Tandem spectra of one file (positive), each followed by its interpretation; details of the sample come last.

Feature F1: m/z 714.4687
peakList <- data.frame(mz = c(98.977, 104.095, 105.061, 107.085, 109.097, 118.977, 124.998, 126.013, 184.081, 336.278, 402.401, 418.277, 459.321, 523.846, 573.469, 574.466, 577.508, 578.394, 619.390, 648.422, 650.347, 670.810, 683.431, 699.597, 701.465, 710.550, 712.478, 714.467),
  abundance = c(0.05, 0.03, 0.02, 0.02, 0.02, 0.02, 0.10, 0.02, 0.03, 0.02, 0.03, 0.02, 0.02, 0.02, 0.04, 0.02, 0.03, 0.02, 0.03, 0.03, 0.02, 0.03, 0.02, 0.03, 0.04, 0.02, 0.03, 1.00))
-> Ion formula probably C38H69NO9P+. A better scan would help confirm this. RT 644 s.

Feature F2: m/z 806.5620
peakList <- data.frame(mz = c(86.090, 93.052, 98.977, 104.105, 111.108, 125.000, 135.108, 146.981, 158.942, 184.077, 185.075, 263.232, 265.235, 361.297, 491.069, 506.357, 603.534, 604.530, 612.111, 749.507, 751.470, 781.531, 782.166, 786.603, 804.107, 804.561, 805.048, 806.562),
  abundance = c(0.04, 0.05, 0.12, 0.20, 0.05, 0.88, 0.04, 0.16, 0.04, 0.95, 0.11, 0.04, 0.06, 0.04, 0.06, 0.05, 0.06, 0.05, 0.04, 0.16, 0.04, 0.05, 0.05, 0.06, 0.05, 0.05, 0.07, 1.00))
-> The ion is C46H81NO8P+. A better scan would help confirm this. RT 646 s.

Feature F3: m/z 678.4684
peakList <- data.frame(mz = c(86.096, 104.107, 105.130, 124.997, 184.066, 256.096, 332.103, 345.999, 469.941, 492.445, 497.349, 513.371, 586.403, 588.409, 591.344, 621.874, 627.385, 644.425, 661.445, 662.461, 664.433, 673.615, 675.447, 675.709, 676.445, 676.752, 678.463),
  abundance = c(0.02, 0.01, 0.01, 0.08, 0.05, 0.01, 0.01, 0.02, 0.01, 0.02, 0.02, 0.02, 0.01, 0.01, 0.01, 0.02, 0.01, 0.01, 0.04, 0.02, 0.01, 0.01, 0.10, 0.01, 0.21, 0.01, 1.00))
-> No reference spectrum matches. No confident formula. Losses from the precursor: NH3 to 661.445. By mass alone: 104.107 C5H14NO+, 86.096 C5H12N+. RT 647 s.

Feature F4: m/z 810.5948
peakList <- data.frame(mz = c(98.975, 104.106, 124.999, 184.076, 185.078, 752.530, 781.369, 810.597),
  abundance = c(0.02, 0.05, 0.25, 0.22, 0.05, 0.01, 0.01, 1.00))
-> Likely formula C46H84NO8P ([M+H]+, ion C46H85NO8P+). Class: Glycerophospholipids. A better scan would help confirm this. (p = 0.93). RT 649 s.

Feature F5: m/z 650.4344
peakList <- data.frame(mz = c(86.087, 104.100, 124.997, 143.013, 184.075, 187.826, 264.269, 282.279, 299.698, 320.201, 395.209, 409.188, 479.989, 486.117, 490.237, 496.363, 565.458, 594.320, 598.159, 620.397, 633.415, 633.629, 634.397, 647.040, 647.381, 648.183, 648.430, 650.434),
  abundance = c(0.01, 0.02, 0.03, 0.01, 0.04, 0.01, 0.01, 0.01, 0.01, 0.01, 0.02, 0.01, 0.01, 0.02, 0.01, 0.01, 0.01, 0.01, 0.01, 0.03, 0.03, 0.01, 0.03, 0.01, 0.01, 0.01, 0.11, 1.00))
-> Ion formula probably C33H65NO9P+. A better scan would help confirm this. RT 653 s.

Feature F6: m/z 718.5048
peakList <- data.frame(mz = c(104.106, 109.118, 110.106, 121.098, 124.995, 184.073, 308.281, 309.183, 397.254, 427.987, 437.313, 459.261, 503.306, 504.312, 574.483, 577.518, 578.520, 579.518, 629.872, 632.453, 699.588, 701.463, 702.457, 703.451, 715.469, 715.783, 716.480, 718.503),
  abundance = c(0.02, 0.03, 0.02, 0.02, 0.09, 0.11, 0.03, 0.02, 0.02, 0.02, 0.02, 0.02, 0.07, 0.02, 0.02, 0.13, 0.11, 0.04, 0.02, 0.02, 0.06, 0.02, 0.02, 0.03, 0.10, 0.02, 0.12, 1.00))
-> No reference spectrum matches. No confident formula. By mass alone: 104.106 C5H14NO+. RT 654 s.

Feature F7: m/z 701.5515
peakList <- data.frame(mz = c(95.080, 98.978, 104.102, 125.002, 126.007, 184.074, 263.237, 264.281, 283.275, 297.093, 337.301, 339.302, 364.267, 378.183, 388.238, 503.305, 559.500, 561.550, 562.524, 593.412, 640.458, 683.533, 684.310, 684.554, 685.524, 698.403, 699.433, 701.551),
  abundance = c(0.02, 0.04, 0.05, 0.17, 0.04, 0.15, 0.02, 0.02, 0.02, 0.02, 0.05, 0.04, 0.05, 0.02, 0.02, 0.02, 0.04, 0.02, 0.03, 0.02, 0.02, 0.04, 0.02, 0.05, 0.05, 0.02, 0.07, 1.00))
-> Ion formula probably C39H78N2O6P+. Class: Sphingolipids. (p = 0.81). RT 658 s.

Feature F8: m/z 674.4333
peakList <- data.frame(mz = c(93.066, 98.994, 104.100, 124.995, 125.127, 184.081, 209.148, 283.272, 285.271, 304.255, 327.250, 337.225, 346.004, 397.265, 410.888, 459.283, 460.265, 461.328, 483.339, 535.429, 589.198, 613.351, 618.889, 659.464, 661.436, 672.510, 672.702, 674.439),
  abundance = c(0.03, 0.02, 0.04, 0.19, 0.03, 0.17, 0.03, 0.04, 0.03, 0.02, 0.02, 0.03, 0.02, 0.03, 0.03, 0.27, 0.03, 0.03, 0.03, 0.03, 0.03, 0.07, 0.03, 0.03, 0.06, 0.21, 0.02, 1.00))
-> A weak lead: PS 29:1, C35H66NO10P, [M+H-H2O]+. A better scan would help confirm this. (p = 0.69). RT 660 s.

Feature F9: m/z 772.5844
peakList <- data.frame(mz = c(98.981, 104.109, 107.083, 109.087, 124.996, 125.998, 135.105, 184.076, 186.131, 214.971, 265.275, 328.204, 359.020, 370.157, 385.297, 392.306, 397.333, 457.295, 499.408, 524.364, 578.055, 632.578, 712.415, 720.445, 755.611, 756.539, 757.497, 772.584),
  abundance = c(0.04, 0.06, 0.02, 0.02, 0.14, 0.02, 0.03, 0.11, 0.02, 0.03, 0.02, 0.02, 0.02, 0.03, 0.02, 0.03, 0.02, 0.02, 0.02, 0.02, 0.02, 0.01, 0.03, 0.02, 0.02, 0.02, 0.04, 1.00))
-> Ion formula probably C43H83NO8P+. A better scan would help confirm this. RT 665 s.

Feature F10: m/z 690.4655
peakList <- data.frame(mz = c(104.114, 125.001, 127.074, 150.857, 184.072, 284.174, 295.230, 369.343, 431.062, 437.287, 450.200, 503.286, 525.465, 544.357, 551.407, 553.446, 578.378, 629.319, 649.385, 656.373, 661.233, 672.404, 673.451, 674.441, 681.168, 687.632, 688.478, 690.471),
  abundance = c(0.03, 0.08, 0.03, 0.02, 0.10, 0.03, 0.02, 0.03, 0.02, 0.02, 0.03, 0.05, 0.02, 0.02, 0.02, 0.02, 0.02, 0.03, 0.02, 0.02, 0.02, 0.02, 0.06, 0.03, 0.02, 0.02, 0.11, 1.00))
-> Ion formula probably C36H69NO9P+. RT 671 s.

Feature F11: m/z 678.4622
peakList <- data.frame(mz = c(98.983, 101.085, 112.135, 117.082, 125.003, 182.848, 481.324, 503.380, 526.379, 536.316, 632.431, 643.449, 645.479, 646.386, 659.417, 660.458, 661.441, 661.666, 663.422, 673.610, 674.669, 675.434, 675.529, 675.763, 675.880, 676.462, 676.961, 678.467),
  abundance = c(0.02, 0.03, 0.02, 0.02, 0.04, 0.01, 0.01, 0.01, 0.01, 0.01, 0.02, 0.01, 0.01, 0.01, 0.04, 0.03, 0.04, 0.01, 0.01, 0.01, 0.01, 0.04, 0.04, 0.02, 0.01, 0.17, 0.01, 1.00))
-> Ion formula probably C35H69NO9P+. A better scan would help confirm this. RT 680 s.

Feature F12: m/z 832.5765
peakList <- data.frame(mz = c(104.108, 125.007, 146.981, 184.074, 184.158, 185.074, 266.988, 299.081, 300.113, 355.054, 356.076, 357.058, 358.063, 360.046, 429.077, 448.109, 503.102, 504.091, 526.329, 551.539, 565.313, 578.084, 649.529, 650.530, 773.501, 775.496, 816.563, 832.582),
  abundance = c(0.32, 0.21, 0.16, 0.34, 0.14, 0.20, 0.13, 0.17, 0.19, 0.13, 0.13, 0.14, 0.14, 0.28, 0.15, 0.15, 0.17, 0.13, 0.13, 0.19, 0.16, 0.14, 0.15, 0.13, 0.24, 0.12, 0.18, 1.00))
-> The ion is C46H84NNaO8P+. Another ion of the same compound would help confirm this. RT 690 s.

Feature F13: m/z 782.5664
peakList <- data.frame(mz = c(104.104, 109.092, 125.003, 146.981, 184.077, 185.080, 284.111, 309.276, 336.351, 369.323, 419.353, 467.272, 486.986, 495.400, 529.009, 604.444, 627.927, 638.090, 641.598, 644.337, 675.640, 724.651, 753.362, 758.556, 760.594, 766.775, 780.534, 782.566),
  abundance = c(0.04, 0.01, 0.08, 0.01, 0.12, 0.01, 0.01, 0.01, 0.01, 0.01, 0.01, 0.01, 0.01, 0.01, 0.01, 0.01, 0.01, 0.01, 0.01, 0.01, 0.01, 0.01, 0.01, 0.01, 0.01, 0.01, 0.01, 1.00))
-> The ion is C44H81NO8P+. RT 694 s.

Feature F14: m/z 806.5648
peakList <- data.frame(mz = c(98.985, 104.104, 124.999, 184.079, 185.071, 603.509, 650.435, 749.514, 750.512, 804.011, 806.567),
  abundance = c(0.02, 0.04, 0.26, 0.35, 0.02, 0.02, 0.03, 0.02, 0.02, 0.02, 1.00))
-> The ion is C46H81NO8P+. RT 697 s.

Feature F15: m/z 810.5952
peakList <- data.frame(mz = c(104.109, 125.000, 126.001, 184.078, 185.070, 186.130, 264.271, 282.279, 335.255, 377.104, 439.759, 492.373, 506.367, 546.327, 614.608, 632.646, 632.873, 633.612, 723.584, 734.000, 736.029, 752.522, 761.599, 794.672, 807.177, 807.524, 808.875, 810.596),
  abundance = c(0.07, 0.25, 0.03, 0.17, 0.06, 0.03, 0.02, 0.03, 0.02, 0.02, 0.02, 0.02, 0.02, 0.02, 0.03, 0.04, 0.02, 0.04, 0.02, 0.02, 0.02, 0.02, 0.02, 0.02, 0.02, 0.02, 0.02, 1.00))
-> Likely formula C46H84NO8P ([M+H]+, ion C46H85NO8P+). RT 715 s.

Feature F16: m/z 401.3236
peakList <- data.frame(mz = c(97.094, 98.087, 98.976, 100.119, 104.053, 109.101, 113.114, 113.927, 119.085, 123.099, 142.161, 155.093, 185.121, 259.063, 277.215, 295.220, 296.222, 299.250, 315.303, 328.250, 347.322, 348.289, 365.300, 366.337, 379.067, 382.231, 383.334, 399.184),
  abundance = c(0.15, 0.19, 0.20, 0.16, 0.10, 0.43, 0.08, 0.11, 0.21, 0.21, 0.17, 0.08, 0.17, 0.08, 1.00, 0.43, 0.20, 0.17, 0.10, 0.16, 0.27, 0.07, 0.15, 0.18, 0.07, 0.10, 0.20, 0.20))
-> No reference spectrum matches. No confident formula. By mass alone: 119.085 C9H11+, 109.101 C8H13+. RT 720 s.

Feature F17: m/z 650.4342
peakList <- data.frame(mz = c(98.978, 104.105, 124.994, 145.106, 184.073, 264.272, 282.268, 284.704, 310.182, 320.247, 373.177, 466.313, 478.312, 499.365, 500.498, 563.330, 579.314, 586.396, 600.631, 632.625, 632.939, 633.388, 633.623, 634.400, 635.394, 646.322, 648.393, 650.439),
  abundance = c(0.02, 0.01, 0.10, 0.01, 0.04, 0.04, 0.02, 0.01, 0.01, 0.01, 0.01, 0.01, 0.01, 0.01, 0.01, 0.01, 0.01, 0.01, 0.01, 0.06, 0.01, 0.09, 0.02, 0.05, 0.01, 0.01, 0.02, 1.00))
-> Ion formula probably C33H65NO9P+. RT 721 s.

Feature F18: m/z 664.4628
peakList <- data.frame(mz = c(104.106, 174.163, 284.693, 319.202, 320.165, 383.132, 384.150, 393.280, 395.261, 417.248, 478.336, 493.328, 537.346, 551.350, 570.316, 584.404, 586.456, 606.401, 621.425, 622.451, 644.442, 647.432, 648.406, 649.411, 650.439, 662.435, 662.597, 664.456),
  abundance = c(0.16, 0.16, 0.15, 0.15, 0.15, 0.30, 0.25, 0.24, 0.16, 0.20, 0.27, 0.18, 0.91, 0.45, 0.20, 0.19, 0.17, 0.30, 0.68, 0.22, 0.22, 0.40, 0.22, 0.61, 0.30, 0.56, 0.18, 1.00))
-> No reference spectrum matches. No confident formula. Losses from the precursor: C2H2O to 622.451. By mass alone: 104.106 C5H14NO+. RT 722 s.

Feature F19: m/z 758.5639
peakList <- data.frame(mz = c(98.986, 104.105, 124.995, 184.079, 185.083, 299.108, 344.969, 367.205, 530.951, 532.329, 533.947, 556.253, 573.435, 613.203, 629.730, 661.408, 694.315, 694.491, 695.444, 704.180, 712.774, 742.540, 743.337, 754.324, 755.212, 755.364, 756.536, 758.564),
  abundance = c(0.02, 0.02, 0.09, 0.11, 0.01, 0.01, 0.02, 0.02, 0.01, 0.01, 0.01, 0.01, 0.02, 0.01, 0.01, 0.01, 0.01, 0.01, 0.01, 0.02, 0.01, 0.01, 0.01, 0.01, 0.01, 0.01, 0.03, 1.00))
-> The ion is C42H81NO8P+. RT 729 s.

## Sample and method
Mass spectrometer: micrOTOF-Q II
Run type: blank
Title: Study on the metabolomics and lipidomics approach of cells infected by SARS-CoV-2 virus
Keywords: mass spectrometry, metabolomics, lipidomics, SARS-CoV-2
Repository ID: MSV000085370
